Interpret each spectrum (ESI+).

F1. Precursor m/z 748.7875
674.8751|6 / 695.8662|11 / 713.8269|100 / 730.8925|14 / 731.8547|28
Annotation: Best ion formula, uncertain: C50H102NO2+. This scan alone may not settle the call. Some main peaks are unassigned, so the spectrum may be mixed. Elutes at 70.8 min.

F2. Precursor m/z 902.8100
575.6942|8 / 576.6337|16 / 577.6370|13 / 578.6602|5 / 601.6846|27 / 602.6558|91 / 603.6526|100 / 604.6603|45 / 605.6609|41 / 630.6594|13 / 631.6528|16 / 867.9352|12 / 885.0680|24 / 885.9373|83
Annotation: Ion formula C57H108NO6+; adduct and structure open. This scan alone may not settle the call. Elutes at 70.8 min.

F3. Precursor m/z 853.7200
545.6082|6 / 549.5842|10 / 552.6909|5 / 569.5740|7 / 571.5630|97 (C36H75O4+) / 572.5266|5 / 573.6039|17 / 575.6132|12 (C40H79O+) / 577.5869|10 / 580.6177|5 / 597.5850|100 (C38H77O4+) / 599.6071|73 (C40H80NaO+) / 625.5782|27 (C39H77O5+) / 836.0004|10
Annotation: C53H98NaO6+; most likely C53H98O6 as [M+Na]+. No structure assigned. Class: Glycerolipids. This scan alone may not settle the call. Elutes at 70.9 min.

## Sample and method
Organism: Homo sapiens
MS platform: LTQ Orbitrap Velos
Study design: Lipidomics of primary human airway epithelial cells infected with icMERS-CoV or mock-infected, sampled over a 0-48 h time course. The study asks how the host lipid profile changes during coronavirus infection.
Sample metadata: material: primary human airway epithelial cells; method: lipidomics LC-MS/MS positive mode, HSS T3 column, LTQ Orbitrap Velos; treatment: mock infection; time: 0 h
Project: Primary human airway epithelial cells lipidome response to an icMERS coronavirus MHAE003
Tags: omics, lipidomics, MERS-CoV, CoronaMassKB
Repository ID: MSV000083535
